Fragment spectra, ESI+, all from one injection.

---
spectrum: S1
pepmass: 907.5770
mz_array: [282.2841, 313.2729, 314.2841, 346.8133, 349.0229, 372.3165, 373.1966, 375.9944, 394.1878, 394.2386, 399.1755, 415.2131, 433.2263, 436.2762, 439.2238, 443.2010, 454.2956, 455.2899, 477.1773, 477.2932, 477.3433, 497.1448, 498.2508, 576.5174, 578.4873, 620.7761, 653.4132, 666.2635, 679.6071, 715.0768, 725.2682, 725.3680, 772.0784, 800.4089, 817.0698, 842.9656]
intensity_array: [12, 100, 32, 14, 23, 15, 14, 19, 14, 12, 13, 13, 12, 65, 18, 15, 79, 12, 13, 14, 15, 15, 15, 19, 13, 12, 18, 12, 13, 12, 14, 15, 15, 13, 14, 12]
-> Fragments: 454.2956 C28H40NO4+, 313.2729 C19H37O3+. Ion formula probably C42H89N2O14P2+. (p = 0.57). Eluted at 6.5 min.

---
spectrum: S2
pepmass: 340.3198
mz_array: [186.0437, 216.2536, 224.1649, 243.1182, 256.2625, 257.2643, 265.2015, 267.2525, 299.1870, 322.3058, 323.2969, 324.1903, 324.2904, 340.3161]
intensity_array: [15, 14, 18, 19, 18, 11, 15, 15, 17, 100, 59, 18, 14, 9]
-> Fragments: 324.2904 C20H38NO2+, 256.2625 C16H34NO+. Ion formula probably C21H42NO2+. Eluted at 8.1 min.

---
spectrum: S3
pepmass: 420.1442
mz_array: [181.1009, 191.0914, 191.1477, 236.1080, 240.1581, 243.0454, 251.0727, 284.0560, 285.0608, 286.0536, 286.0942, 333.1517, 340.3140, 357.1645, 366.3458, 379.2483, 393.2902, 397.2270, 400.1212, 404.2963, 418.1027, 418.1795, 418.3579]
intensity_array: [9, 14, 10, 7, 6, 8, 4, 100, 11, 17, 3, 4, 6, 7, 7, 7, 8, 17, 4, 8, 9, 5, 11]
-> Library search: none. Tentative formulas, best first: C19H25F3NO4S+ 0.57. If right, neutral C19H24F3NO4S, [M+H]+. Under C19H25F3NO4S+: fragments: 333.1517 C19H25O3S+, 286.0536 C12H13FNO4S+, 251.0727 C13H15O3S+, 181.1009 C14H13+. Eluted at 8.1 min.

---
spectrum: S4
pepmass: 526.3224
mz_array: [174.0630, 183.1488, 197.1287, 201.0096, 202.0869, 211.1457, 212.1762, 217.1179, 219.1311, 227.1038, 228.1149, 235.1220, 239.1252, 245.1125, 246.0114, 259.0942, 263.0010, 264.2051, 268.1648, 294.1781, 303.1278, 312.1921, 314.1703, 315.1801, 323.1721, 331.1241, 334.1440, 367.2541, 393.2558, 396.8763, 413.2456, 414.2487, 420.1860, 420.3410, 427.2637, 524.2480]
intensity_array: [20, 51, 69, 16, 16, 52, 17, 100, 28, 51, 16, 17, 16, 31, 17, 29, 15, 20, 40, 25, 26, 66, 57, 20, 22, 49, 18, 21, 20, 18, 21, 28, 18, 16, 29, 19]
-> Main product ions: 331.1241 C12H19N4O7+, 314.1703 C14H24N3O5+, 312.1921 C15H26N3O4+, 217.1179 C9H17N2O4+, 197.1287 C10H17N2O2+, 183.1488 C10H19N2O+. Ion formula probably C25H44N5O7+. (p = 0.55). Eluted at 2.9 min.

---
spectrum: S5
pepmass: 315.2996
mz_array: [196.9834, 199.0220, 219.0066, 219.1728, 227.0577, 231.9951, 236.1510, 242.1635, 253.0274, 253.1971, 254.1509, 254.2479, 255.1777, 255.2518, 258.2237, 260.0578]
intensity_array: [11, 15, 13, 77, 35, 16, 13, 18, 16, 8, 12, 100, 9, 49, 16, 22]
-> Ion formula probably C18H39N2O2+. This scan alone may not settle the call. Some main peaks are unassigned, so the spectrum may be mixed. Eluted at 5.7 min.

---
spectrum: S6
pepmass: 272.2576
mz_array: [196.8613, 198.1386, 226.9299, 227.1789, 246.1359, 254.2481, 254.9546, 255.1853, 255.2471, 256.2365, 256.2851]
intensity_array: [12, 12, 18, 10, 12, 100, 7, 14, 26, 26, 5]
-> Ion formula C16H34NO2+; adduct and structure open. Some main peaks are unassigned, so the spectrum may be mixed. Eluted at 6.7 min.

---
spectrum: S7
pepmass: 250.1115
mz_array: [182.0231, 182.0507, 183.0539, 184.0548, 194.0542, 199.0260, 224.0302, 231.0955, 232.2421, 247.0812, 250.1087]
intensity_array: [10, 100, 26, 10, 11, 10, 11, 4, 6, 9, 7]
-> Ion formula C11H16N5S+; adduct and structure open. This scan alone may not settle the call. Eluted at 4.5 min.

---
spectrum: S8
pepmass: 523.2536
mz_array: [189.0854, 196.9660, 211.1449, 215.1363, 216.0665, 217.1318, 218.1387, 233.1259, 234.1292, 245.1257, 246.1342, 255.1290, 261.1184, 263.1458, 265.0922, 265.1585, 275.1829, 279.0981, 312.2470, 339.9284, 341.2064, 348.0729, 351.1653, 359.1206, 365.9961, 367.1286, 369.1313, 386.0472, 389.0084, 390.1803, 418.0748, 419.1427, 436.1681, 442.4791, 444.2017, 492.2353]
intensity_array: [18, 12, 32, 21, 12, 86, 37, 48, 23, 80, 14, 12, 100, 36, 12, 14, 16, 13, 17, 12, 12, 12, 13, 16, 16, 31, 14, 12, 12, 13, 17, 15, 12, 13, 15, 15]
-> Assigned ions: 367.1286 C20H19N2O5+, 261.1184 C9H17N4O5+, 218.1387 C10H20NO4+, 211.1449 C11H19N2O2+. Ion formula probably C28H35N4O6+. (p = 0.54). Eluted at 3.4 min.

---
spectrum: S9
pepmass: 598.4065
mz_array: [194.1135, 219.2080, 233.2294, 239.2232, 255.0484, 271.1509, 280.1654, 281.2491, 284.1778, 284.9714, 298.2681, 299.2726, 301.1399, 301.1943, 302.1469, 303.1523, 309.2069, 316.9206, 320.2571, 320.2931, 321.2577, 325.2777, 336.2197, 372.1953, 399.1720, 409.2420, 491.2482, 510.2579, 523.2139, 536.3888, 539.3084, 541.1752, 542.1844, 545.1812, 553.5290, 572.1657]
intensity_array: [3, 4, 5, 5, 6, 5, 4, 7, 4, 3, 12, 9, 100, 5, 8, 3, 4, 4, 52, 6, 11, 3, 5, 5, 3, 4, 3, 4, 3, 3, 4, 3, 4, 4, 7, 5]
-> Ion formula probably C29H57N3NaO8+. Another ion of the same compound would help confirm this. (p = 0.51). Eluted at 7.0 min.

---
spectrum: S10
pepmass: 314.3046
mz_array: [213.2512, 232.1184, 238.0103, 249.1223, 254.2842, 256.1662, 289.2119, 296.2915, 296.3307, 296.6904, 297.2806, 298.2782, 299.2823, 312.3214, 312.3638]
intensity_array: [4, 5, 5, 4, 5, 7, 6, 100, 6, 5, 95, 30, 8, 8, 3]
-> Ion formula C19H40NO2+; adduct and structure open. Eluted at 7.9 min.

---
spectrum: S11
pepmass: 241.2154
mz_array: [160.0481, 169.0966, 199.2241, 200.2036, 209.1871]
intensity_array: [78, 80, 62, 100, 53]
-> Ion formula probably C15H29O2+. This scan alone may not settle the call. Some main peaks are unassigned, so the spectrum may be mixed. Eluted at 7.4 min.

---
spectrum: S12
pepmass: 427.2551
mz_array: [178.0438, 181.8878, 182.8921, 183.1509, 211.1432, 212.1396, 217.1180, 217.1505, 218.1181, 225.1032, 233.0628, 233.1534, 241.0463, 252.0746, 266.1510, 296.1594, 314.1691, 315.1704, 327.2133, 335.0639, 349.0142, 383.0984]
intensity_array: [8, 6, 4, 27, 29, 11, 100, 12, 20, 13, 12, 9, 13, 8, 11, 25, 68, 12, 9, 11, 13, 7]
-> Main product ions: 296.1594 C14H22N3O4+, 217.1180 C9H17N2O4+, 211.1432 C11H19N2O2+. Ion formula probably C20H35N4O6+. (p = 0.55). Eluted at 1.6 min.
Candidates for C20H34N4O6 [M+H]+, with the chance of each: CCC(C)C(N)C(=O)N1CCCC1C(=O)N1CCCC1C(=O)NC(C(=O)O)C(C)O (in silico) 0.14; something else 0.86

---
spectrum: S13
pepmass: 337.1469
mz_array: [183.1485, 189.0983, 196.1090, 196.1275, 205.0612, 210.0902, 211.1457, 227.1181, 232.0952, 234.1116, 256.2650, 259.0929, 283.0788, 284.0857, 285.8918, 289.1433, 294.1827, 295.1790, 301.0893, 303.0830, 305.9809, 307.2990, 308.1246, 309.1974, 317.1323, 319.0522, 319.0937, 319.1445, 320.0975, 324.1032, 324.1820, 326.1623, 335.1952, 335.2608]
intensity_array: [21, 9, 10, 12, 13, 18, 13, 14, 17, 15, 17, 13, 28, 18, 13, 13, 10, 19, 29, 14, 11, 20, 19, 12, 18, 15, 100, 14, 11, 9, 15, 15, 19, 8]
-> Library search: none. Formula: undetermined. Mass differences fit CH4S to 289.1433, C2H8NO4P to 196.1275. Eluted at 3.1 min.

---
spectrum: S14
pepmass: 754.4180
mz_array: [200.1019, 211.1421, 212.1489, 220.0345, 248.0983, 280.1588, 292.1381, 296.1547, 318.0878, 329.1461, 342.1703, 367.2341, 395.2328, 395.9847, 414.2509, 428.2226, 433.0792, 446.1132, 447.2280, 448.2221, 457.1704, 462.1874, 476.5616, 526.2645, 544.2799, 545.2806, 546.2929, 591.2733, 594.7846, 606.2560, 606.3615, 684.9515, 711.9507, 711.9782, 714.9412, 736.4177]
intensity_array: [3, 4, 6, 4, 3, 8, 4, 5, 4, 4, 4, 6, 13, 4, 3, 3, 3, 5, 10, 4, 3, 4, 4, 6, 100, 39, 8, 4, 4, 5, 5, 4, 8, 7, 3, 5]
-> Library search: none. Tentative formulas, best first: C39H64NO11S+ 0.12. Eluted at 3.4 min.

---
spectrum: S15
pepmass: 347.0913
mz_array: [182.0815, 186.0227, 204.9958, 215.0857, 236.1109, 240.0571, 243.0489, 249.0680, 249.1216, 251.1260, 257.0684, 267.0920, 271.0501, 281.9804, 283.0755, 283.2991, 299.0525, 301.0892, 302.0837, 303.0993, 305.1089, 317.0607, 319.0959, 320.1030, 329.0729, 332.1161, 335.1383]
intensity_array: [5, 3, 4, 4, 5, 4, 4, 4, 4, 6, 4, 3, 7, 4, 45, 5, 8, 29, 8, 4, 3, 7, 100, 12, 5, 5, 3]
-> Fragments: 319.0959 C20H15O4+, 283.0755 C20H11O2+, 215.0857 C17H11+. Ion formula probably C21H15O5+. (p = 0.81). Eluted at 3.2 min.

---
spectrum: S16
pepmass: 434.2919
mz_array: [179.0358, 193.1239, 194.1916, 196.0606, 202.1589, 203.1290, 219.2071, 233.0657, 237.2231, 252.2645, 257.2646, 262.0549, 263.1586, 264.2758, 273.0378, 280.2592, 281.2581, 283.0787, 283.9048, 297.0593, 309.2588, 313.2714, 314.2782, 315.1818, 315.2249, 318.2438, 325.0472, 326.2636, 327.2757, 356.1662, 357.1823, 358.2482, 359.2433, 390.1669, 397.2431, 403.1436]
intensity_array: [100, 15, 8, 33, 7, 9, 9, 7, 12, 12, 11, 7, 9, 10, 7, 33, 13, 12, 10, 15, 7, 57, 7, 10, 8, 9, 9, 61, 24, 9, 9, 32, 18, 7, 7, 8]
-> Fragments: 318.2438 C20H32NO2+, 202.1589 C14H20N+. Ion formula probably C22H44NO5S+. Eluted at 7.0 min.

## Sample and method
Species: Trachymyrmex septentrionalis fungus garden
Mass spectrometer: maXis
Extract: dichloromethane/methanol
Material: fungus garden
Method: C18 reversed phase, ESI, maXis Q-TOF
Title: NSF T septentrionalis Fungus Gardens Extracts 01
